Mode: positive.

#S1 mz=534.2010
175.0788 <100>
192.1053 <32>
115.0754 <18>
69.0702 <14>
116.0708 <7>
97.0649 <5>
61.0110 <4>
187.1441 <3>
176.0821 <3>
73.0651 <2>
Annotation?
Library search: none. No confident formula. Small ions: 116.0708 C5H10NO2+, 115.0754 C6H11O2+, 69.0702 C5H9+. Elutes at 1.9 min.

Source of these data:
Organism: Homo sapiens
MS platform: Q Exactive
Material: urine
Method: C18 RP-UHPLC, positive mode, Q Exactive
Dataset: IIN - Seed Urine Data
